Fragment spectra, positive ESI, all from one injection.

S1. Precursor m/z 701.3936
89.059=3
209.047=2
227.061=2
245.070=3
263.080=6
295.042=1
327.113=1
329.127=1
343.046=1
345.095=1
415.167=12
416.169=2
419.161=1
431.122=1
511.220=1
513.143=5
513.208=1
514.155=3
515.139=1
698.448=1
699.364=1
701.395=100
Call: Tentative composition C30H62NaO16+. Another ion of the same compound would help confirm this. Elutes at 176 s.

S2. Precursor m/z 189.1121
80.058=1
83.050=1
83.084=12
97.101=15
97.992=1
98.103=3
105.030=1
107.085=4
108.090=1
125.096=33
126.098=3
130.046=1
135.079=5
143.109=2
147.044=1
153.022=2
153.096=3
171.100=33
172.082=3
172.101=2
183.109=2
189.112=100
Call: C9H17O4+; most likely C9H16O4 as [M+H]+. No structure assigned. This scan alone may not settle the call. Elutes at 177 s.
Peaks: 189.112: C9H17O4+ (precursor) | 125.096: C8H13O+ loss of CH2O2 + H2O | 107.085: C8H11+ loss of CH6O4 | 97.101: C7H13+ loss of C2H4O4 | 83.084: C6H11+
Candidates for C9H16O4 [M+H]+, with the chance of each: Azelaic acid, O=C(O)CCCCCCCC(=O)O: 0.36 | other: 0.64

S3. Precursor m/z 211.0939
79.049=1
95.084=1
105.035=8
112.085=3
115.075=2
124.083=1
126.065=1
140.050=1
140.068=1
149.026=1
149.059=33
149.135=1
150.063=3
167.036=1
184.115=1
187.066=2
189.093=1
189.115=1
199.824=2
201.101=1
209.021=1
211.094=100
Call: Tentative composition C9H16NaO4+. This scan alone may not settle the call. Elutes at 177 s.

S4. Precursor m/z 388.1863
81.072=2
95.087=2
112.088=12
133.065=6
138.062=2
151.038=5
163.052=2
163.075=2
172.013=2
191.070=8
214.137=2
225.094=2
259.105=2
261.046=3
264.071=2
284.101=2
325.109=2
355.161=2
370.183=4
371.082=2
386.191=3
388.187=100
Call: No confident match or formula. Elutes at 178 s.

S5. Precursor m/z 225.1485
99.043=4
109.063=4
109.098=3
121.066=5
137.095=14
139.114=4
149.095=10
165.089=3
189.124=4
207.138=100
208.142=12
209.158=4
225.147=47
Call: C13H21O3+; most likely C13H20O3 as [M+H]+. No structure assigned. This scan alone may not settle the call. Elutes at 179 s.
Peaks: 225.147: C13H21O3+ (precursor) | 207.138: C13H19O2+ loss of H2O | 149.095: C10H13O+ loss of C3H8O2 | 137.095: C9H13O+ loss of C4H8O2 | 99.043: C5H7O2+

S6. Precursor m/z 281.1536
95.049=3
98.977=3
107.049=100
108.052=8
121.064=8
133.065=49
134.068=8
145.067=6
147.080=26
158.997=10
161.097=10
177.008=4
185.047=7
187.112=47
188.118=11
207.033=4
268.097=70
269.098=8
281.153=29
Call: Composition C19H21O2+; not identified further. This scan alone may not settle the call. Elutes at 180 s.
Peaks: 281.153: C19H21O2+ (precursor) | 147.080: C10H11O+ | 133.065: C9H9O+ | 121.064: C8H9O+ | 107.049: C7H7O+

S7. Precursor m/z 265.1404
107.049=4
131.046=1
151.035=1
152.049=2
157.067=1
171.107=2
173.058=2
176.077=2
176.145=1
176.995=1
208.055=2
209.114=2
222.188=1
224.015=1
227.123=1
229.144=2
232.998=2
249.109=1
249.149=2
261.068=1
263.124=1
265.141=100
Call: Tentative composition C13H22NaO4+. This scan alone may not settle the call. Elutes at 180 s.

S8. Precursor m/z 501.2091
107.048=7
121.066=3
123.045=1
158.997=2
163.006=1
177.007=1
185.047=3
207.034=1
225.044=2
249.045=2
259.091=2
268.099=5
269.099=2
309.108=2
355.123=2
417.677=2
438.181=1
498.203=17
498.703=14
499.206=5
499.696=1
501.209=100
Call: Tentative composition C25H34NaO9+. This scan alone may not settle the call. Elutes at 180 s.

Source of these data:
Organism: Homo sapiens
Instrument: maXis
Preparation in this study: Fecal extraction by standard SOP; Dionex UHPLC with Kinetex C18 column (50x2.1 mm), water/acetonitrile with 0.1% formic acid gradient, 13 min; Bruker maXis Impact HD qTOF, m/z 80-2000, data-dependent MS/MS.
Material: feces
Dataset: Danone fermentation study
